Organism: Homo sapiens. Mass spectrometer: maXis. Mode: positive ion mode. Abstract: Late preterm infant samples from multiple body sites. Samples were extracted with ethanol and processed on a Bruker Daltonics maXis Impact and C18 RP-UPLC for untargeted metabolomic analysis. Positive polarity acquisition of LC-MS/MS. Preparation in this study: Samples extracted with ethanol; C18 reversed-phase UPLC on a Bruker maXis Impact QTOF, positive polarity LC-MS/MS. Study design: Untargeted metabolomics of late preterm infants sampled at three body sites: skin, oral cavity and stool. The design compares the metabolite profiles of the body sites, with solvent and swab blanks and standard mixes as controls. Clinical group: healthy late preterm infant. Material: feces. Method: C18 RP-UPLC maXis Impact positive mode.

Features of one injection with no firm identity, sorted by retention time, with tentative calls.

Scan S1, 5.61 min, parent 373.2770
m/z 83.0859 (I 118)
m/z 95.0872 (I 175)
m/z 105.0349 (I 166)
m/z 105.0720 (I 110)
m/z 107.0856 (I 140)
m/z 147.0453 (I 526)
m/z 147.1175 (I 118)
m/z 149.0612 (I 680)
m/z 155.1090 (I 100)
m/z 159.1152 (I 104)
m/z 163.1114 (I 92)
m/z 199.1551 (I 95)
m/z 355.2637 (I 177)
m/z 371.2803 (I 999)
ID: Losses from the precursor: H2O to 355.2637. Best ion formula, uncertain: C24H37O3+. Likely class: Steroids and steroid derivatives.

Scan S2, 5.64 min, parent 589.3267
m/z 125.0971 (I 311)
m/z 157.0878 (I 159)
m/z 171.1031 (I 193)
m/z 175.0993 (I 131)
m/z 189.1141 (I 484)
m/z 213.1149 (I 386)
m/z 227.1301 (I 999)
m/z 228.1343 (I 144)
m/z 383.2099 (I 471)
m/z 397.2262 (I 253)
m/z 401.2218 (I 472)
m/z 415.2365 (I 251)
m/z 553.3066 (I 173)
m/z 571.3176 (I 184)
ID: Losses from the precursor: H2O to 571.3176, 2 H2O to 553.3066. Best ion formula, uncertain: C29H49O12+. Another ion of the same compound would help confirm this.

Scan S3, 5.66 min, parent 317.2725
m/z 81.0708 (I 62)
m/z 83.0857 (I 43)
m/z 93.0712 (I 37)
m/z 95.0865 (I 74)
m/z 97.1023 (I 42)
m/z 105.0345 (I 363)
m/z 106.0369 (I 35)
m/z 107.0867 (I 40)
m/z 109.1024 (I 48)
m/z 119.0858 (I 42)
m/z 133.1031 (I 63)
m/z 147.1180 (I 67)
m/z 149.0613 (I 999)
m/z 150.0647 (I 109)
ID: Ion C18H37O4+, likely [M+H]+ of C18H36O4; structure open. Much of the strong signal is not assigned to this ion.

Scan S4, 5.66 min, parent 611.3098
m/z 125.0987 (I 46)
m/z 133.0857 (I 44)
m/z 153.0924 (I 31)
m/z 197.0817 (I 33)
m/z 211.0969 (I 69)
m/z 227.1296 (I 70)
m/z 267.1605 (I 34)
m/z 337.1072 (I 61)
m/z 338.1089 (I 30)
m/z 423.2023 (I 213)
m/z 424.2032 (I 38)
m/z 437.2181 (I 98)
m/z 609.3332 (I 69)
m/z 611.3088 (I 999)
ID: Best ion formula, uncertain: C29H48NaO12+.

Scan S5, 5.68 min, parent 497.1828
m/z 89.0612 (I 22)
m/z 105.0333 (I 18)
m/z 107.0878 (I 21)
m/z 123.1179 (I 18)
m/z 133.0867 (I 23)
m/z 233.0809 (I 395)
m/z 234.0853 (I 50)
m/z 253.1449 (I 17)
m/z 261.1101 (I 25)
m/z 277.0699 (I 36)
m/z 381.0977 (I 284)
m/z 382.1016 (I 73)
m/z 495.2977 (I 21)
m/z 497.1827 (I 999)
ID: Ion C25H30NaO9+, likely [M+Na]+ of C25H30O9; structure open. Likely class: Benzene and substituted derivatives.

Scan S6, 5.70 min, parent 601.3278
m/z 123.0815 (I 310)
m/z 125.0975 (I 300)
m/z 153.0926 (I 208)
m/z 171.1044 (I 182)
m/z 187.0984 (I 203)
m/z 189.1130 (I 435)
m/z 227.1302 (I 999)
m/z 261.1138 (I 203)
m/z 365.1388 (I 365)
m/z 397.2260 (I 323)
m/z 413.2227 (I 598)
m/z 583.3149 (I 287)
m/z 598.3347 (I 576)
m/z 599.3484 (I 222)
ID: Losses from the precursor: H2O to 583.3149. Ion C30H49O12+, likely [M+H]+ of C30H48O12; structure open. A better scan would help confirm this.

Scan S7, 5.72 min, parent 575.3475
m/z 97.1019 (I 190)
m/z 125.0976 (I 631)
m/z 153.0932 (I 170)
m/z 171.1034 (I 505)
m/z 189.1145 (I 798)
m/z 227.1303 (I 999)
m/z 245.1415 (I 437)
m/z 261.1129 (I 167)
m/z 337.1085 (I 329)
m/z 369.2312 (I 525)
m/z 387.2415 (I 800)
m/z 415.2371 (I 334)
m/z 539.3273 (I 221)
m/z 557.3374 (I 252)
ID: Losses from the precursor: H2O to 557.3374, 2 H2O to 539.3273. Best ion formula, uncertain: C29H51O11+.

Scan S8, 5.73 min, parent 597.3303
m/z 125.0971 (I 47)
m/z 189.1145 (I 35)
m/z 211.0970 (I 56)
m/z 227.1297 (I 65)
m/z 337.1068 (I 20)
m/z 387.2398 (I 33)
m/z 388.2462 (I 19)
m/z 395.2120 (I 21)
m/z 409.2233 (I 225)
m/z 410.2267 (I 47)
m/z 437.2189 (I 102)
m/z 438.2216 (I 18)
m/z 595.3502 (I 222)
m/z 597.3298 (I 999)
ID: Best ion formula, uncertain: C29H50NaO11+.

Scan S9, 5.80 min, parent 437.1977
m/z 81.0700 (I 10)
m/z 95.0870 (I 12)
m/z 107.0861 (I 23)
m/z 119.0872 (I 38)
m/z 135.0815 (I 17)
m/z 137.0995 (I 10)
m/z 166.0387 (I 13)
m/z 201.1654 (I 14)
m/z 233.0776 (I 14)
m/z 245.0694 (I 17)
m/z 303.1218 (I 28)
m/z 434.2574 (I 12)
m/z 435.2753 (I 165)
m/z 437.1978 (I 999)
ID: Best ion formula, uncertain: C24H30NaO6+. A better scan would help confirm this.

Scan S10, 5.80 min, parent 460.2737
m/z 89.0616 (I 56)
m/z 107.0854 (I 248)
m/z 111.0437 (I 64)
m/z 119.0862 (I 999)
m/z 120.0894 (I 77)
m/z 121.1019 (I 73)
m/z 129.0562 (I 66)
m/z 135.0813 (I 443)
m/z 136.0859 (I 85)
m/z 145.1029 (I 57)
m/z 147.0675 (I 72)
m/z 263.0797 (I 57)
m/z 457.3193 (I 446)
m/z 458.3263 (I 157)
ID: Best ion formula, uncertain: C26H38NO6+.

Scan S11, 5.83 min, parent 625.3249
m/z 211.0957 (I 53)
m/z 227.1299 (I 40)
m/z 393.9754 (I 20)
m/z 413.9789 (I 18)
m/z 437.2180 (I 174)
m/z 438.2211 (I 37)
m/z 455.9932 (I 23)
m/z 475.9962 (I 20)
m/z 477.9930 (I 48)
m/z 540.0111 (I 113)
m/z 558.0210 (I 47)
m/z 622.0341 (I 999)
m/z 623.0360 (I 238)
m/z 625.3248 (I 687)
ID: Best ion formula, uncertain: C30H50NaO12+. A better scan would help confirm this. Much of the strong signal is not assigned to this ion.

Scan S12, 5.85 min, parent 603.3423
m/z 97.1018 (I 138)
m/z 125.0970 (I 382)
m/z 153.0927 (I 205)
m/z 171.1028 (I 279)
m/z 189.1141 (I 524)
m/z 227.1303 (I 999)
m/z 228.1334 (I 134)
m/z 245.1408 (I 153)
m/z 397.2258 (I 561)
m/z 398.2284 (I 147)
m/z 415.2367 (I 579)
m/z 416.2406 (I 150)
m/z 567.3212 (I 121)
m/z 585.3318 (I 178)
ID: Losses from the precursor: H2O to 585.3318, 2 H2O to 567.3212. Best ion formula, uncertain: C30H51O12+.

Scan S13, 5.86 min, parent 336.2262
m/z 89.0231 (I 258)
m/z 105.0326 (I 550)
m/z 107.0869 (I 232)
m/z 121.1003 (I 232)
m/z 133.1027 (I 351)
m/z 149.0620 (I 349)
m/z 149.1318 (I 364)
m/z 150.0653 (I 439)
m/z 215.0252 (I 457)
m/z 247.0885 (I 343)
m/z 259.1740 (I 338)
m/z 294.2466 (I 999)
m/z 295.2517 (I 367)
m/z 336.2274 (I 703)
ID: Low-mass fragments fit 107.0869 C8H11+, 89.0231 C3H5O3+.

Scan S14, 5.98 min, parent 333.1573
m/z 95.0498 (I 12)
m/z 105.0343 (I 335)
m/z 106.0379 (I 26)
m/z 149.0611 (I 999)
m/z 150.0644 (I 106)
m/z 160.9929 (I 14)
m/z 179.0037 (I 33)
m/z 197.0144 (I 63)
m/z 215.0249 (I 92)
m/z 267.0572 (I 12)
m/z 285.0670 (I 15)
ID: [M+NH4]+ of C18H18O5; best candidate, uncertain: Diethylene glycol dibenzoate, O=C(OCCOCCOC(=O)c1ccccc1)c1ccccc1. What was isolated is the M+1 isotope of that ion.

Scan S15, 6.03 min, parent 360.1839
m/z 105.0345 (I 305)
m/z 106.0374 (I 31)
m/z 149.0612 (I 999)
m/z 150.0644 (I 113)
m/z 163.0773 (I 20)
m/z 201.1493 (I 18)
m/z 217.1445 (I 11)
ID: Best ion formula, uncertain: C20H26NO5+.
